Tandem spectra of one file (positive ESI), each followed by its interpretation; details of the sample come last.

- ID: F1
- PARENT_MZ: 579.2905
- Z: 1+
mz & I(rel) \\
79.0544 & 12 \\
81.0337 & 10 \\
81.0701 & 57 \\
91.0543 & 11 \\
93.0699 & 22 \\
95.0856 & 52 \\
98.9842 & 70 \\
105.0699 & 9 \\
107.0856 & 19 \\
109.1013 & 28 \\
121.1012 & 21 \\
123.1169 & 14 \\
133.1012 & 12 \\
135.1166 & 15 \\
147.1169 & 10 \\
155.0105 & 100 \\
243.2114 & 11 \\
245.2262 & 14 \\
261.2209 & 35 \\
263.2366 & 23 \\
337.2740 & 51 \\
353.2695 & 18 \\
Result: Low-mass fragments fit 147.1169 C11H15+, 135.1166 C10H15+, 133.1012 C10H13+, 123.1169 C9H15+, 109.1013 C8H13+, 107.0856 C8H11+, 105.0699 C8H9+, 95.0856 C7H11+, 93.0699 C7H9+, 91.0543 C7H7+, 81.0701 C6H9+, 81.0337 C5H5O+, 79.0544 C6H7+. Retention 6.1 min.

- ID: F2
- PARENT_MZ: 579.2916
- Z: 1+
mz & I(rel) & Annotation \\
79.0545 & 13 & C6H7+ \\
81.0701 & 50 & C6H9+ \\
91.0542 & 9 & C7H7+ \\
93.0700 & 21 & C7H9+ \\
95.0856 & 47 & C7H11+ \\
98.9842 & 73 & H4O4P+ \\
105.0699 & 12 & C8H9+ \\
107.0855 & 16 & C8H11+ \\
109.1013 & 28 & C8H13+ \\
121.1011 & 17 &  \\
123.1171 & 11 & C9H15+ \\
133.1010 & 15 & C10H13+ \\
135.1173 & 14 & C10H15+ \\
149.1318 & 13 & C11H17+ \\
155.0103 & 100 & C3H8O5P+ \\
163.1479 & 10 & C12H19+ \\
245.2268 & 10 & C18H29+ \\
261.2214 & 33 & C18H29O+ \\
263.2372 & 25 & C18H31O+ \\
317.0623 & 10 & C9H18O10P+ \\
337.2739 & 68 & C21H37O3+ \\
353.2708 & 17 &  \\
Result: Ion formula probably C27H48O11P+. Retention 6.1 min.

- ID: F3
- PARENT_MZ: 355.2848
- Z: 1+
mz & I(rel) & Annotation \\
79.0544 & 21 & C6H7+ \\
81.0700 & 100 & C6H9+ \\
83.0857 & 28 & C6H11+ \\
93.0700 & 38 & C7H9+ \\
95.0856 & 94 & C7H11+ \\
97.1013 & 25 & C7H13+ \\
105.0700 & 19 & C8H9+ \\
107.0855 & 27 & C8H11+ \\
109.1012 & 59 & C8H13+ \\
119.0854 & 20 & C9H11+ \\
121.1011 & 47 &  \\
123.1166 & 33 & C9H15+ \\
133.1013 & 22 & C10H13+ \\
135.1168 & 26 & C10H15+ \\
147.1171 & 20 & C11H15+ \\
149.1327 & 27 & C11H17+ \\
161.1326 & 25 & C12H17+ \\
163.1478 & 24 & C12H19+ \\
175.1480 & 19 & C13H19+ \\
245.2265 & 69 & C18H29+ \\
263.2368 & 66 & C18H31O+ \\
337.2737 & 33 & C21H37O3+ \\
Result: C21H39O4+; most likely C21H38O4 as [M+H]+. No structure assigned. Retention 6.2 min.

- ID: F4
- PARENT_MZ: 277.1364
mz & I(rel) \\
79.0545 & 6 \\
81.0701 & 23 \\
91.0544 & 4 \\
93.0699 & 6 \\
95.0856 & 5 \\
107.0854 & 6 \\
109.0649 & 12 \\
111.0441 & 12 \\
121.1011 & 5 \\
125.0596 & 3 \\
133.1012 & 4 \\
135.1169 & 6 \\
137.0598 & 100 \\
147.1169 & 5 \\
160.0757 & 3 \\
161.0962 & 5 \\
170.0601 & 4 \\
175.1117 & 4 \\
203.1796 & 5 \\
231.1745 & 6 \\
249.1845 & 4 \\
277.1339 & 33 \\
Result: Low-mass fragments fit 135.1169 C10H15+, 109.0649 C7H9O+, 107.0854 C8H11+, 95.0856 C7H11+, 93.0699 C7H9+, 81.0701 C6H9+, 79.0545 C6H7+. Retention 6.5 min.

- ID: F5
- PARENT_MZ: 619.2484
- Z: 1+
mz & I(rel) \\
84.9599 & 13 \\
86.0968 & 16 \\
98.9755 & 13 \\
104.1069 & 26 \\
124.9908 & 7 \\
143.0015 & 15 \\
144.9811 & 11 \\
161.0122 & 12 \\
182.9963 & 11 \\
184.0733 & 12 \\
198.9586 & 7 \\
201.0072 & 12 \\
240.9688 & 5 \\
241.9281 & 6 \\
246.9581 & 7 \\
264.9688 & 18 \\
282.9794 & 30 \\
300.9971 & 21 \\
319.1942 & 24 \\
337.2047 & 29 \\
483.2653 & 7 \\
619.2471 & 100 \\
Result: Low-mass fragments fit 104.1069 C5H14NO+, 86.0968 C5H12N+. Commonly read as 104.1069 (choline), though other structures fit. Retention 6.6 min.

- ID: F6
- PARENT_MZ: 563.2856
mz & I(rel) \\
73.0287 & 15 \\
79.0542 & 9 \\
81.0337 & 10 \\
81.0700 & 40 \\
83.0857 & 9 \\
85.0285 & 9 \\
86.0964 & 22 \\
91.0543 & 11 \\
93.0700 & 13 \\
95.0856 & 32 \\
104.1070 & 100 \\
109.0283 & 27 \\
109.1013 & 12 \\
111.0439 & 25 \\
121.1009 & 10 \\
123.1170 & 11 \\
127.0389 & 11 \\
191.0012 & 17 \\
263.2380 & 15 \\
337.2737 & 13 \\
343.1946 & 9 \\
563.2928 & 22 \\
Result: Low-mass fragments fit 127.0389 C6H7O3+, 123.1170 C9H15+, 111.0439 C6H7O2+, 109.1013 C8H13+, 109.0283 C6H5O2+, 104.1070 C5H14NO+, 95.0856 C7H11+, 93.0700 C7H9+, 91.0543 C7H7+, 86.0964 C5H12N+, 85.0285 C4H5O2+, 83.0857 C6H11+, 81.0700 C6H9+, 81.0337 C5H5O+, 79.0542 C6H7+, 73.0287 C3H5O2+. Commonly read as 104.1070 (choline), though other structures fit. Retention 6.6 min.

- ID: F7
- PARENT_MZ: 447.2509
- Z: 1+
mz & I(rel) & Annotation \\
71.0858 & 9 & C5H11+ \\
79.0544 & 8 & C6H7+ \\
81.0701 & 16 & C6H9+ \\
83.0857 & 37 & C6H11+ \\
85.1012 & 5 & C6H13+ \\
93.0699 & 9 & C7H9+ \\
95.0854 & 9 & C7H11+ \\
97.0649 & 4 & C6H9O+ \\
97.1012 & 28 & C7H13+ \\
98.9842 & 81 & H4O4P+ \\
107.0855 & 6 & C8H11+ \\
111.1168 & 8 & C8H15+ \\
121.1012 & 11 &  \\
135.1169 & 9 & C10H15+ \\
136.9998 & 100 & C3H6O4P+ \\
149.1323 & 3 &  \\
155.0104 & 88 & C3H8O5P+ \\
193.0263 & 14 & C6H10O5P+ \\
211.0364 & 11 & C6H12O6P+ \\
237.2210 & 15 & C16H29O+ \\
311.2581 & 77 & C19H35O3+ \\
447.2505 & 94 & precursor \\
Result: Ion formula probably C22H40O7P+. Retention 6.7 min.

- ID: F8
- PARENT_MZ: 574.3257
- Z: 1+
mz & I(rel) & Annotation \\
71.0859 & 19 & C5H11+ \\
75.0441 & 2 &  \\
79.0546 & 2 &  \\
81.0701 & 15 & C6H9+ \\
83.0857 & 12 & C6H11+ \\
85.1014 & 16 & C6H13+ \\
95.0857 & 25 & C7H11+ \\
97.1012 & 7 & C7H13+ \\
109.0283 & 3 &  \\
109.1012 & 10 & C8H13+ \\
111.1169 & 2 &  \\
123.1169 & 4 &  \\
125.1327 & 1 &  \\
127.0394 & 2 &  \\
137.1326 & 4 & C10H17+ \\
239.2368 & 22 & C16H31O+ \\
257.2479 & 5 & C16H33O2+ \\
313.2738 & 100 & C19H37O3+ \\
331.2847 & 10 & C19H39O4+ \\
465.2501 & 2 &  \\
536.4650 & 2 &  \\
539.2880 & 4 & C25H47O10S+ \\
Result: A weak lead: SQMG 16:0, C25H48O11S, [M+NH4]+. Retention 6.8 min.

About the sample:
The study covers: Homo sapiens, Solanum lycopersicum
Mass spectrometer: Q Exactive
Study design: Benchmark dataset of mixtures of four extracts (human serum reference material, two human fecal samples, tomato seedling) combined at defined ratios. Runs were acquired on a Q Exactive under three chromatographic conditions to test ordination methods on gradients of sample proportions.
Run details: group: mixture percent fecal 1_fecal 2_tomato_serum: 0_0_75_25; extract: 70/30 methanol/water, SPE; method: C18-polar chromatography, positive mode, Q Exactive; material: mixture of extracts
Project: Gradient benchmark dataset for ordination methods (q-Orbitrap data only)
Keywords: non-targeted LC-MS/MS, metabolomics, Benchmarking dataset, Gradient benchmarking dataset
